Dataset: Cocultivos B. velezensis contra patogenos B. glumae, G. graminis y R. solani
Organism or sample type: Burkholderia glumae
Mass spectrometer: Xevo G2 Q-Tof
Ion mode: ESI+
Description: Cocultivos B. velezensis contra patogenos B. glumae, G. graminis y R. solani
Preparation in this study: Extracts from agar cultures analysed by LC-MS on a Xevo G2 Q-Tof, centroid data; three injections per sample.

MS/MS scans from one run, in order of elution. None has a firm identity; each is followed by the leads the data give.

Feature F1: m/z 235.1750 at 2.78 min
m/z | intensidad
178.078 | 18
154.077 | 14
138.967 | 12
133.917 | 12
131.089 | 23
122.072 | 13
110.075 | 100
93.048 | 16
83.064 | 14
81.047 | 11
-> Unknown.

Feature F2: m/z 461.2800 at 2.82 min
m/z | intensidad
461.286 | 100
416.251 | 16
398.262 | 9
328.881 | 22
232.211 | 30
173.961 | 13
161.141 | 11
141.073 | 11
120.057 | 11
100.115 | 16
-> Fragments with one fitting formula: 161.141 C6H17N4O+, 120.057 C6H6N3+.

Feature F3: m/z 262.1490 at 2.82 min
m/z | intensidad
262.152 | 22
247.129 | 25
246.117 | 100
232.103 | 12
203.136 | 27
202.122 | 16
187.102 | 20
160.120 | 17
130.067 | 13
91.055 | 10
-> Tentative formulas, best first: C12H24NO3S+ (32% of fragment height).

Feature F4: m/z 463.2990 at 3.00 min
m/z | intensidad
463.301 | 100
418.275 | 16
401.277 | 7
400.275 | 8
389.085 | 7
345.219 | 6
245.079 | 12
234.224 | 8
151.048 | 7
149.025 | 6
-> Ion formula probably C29H39N2O3+.

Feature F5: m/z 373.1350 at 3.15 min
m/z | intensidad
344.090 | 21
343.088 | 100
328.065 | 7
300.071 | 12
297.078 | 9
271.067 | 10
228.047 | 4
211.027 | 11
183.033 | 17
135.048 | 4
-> Tentative formulas, best first: C17H23ClFN2O4+ (79% of fragment height). The first would be C17H22ClFN2O4 as [M+H]+. If C17H23ClFN2O4+: fragments: 343.088 C15H17ClFN2O4+, 271.067 C12H13ClFN2O2+, 211.027 C9H8ClN2O2+, 183.033 C8H8ClN2O+.

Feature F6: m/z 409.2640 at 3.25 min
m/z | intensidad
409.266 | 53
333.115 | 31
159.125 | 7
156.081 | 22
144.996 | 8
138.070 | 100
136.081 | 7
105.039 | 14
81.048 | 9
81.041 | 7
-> Fragments with one fitting formula: 159.125 C6H15N4O+, 156.081 C11H10N+.

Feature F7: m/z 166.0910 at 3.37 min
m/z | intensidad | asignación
152.014 | 5 | 
132.056 | 4 | 
124.118 | 4 | 
120.084 | 38 | C5H14NS+
104.062 | 9 | 
103.059 | 100 | C5H11S+
84.936 | 4 | 
83.933 | 4 | 
77.043 | 29 | C3H9S+
63.950 | 4 | 
-> Ion C6H16NO2S+, likely [M+H]+ of C6H15NO2S; structure open. This scan alone may not settle the call.
Ranked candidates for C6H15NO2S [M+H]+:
- C[SH](C)CCC(N)C(=O)O: 0.16
- other: 0.84

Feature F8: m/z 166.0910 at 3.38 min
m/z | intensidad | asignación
130.084 | 6 | 
120.083 | 35 | 
118.068 | 7 | C5H12NS+
103.058 | 100 | C5H11S+
94.079 | 9 | 
91.057 | 39 | 
85.928 | 6 | 
84.965 | 6 | 
79.059 | 14 | 
77.042 | 35 | C3H9S+
-> Ion formula probably C6H16NO2S+. This scan alone may not settle the call.

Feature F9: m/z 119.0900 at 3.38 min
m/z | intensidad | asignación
119.092 | 4 | 
103.058 | 40 | C5H11S+
102.047 | 4 | 
94.065 | 4 | 
93.058 | 5 | 
91.058 | 50 | C4H11S+
78.075 | 6 | 
77.042 | 100 | C3H9S+
73.005 | 5 | 
66.047 | 4 | 
-> Ion formula probably C6H15S+. This spectrum alone may not be enough to confirm it.
Ranked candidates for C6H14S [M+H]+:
- 1,1-dimethylthiolane, CS1(C)CCCC1: 0.09
- C=CCS(C)(C)C: 0.04
- Propyl sulfide, CCCSCCC: 0.04
- CS(C)(C)C1CC1: 0.03
- other: 0.80

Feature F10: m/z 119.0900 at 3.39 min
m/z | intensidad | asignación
117.074 | 4 | 
103.058 | 56 | C5H11S+
102.051 | 5 | 
101.976 | 5 | 
93.070 | 5 | 
93.064 | 4 | 
93.058 | 7 | 
91.060 | 34 | 
78.048 | 16 | 
77.042 | 100 | C3H9S+
-> Ion formula probably C6H15S+. This spectrum alone may not be enough to confirm it.
Ranked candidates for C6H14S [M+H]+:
- 1,1-dimethylthiolane, CS1(C)CCCC1: 0.09
- C=CCS(C)(C)C: 0.04
- Propyl sulfide, CCCSCCC: 0.04
- CS(C)(C)C1CC1: 0.03
- other: 0.80

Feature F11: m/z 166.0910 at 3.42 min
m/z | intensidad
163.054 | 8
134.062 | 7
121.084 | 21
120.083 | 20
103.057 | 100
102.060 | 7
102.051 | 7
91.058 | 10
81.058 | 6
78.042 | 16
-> Ion formula probably C6H16NO2S+. This scan alone may not settle the call.

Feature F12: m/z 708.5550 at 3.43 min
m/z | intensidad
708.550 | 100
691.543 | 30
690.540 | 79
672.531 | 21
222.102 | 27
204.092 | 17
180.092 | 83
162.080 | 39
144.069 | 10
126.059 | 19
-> Precursor loses 2 H2O to 672.531.

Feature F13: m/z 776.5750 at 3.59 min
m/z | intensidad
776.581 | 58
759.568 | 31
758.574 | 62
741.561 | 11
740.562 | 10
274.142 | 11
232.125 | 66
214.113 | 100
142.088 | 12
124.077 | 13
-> Fragments with one fitting formula: 142.088 C7H12NO2+, 124.077 C7H10NO+.

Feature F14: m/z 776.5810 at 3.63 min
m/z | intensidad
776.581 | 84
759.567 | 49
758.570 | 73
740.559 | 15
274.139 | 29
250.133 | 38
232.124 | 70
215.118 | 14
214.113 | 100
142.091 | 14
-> Precursor loses H2O to 758.570, 2 H2O to 740.559.

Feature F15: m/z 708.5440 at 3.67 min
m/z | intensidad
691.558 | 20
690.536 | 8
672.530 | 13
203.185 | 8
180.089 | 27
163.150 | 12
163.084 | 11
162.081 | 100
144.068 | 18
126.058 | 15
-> Ion formula probably C41H74NO8+. Much of the strong signal is not assigned to this ion.

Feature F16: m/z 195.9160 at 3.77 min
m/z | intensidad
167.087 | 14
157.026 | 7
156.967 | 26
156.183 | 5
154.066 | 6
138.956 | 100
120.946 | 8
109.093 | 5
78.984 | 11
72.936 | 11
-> Reads as inorganic or metal-containing ion. This scan alone may not settle the call.

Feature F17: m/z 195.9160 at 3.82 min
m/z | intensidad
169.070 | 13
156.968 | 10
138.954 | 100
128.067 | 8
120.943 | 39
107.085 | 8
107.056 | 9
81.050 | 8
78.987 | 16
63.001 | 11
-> Reads as inorganic or metal-containing ion.

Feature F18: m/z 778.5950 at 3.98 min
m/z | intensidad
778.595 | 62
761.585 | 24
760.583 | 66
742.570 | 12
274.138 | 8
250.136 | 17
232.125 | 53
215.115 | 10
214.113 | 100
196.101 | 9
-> Precursor loses H2O to 760.583, 2 H2O to 742.570.

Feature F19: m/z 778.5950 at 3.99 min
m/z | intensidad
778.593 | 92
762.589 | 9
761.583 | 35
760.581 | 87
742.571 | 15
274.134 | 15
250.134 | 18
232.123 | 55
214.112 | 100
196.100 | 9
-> Precursor loses H2O to 760.581, 2 H2O to 742.571.

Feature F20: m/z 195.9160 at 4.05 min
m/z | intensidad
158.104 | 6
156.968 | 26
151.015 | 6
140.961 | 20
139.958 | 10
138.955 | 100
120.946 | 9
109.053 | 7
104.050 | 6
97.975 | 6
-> Reads as inorganic or metal-containing ion.

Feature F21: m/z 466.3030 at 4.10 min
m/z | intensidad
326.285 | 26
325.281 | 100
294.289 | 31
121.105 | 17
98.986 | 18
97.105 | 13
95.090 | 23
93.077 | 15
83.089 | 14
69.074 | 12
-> Ion formula probably C26H44NO4S+. This scan alone may not settle the call.

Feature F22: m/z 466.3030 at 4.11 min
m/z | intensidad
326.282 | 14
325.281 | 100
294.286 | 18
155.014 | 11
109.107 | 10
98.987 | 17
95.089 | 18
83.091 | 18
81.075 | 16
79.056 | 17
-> Ion formula probably C26H44NO4S+. This scan alone may not settle the call.

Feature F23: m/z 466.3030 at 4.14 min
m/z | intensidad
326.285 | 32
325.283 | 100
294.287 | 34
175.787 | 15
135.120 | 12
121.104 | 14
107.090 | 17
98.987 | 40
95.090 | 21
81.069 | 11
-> Ion formula probably C26H44NO4S+. Much of the strong signal is not assigned to this ion.

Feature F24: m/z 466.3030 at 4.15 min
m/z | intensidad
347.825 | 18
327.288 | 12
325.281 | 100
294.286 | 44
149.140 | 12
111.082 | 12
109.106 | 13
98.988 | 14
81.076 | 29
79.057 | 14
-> Ion formula probably C26H44NO4S+. Much of the strong signal is not assigned to this ion.

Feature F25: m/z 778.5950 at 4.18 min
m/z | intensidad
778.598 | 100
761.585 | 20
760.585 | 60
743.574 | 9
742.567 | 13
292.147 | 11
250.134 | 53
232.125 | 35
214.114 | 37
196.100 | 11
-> Precursor loses H2O to 760.585.

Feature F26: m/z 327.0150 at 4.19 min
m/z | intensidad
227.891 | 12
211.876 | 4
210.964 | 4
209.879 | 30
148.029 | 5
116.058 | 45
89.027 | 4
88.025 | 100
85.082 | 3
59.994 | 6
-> Reads as inorganic or metal-containing ion. This scan alone may not settle the call.

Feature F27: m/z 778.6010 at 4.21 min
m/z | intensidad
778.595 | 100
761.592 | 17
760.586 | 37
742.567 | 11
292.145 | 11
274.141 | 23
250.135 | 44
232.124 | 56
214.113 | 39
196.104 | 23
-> No confident match or formula.

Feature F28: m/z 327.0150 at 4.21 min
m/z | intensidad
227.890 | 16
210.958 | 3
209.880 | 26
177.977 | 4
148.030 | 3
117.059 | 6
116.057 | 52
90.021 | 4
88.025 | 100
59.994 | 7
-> Reads as inorganic or metal-containing ion. This scan alone may not settle the call.

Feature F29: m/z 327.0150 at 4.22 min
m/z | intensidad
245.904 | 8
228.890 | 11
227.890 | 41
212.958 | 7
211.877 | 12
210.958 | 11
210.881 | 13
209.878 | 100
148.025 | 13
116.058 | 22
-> Reads as inorganic or metal-containing ion.

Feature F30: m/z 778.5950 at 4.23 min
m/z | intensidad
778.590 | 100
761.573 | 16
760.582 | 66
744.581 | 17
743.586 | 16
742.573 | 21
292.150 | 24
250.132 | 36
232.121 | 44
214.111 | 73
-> Precursor loses H2O to 760.582, 2 H2O to 742.573.

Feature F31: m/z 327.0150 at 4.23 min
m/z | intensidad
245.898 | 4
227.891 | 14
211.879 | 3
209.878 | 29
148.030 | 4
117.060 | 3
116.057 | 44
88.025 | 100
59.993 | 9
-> Reads as inorganic or metal-containing ion. This scan alone may not settle the call.

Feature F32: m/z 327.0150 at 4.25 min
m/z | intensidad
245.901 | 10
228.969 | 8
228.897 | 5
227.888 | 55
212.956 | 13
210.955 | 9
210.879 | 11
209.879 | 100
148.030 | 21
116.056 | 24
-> Reads as inorganic or metal-containing ion.

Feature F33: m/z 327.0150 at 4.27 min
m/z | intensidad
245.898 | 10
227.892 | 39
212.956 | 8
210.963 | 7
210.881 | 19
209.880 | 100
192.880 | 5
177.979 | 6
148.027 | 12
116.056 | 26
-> Reads as inorganic or metal-containing ion.

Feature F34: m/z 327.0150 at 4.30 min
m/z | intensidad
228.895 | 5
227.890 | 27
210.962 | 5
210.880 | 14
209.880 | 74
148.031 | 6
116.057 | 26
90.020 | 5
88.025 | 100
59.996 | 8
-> Reads as inorganic or metal-containing ion. This scan alone may not settle the call.
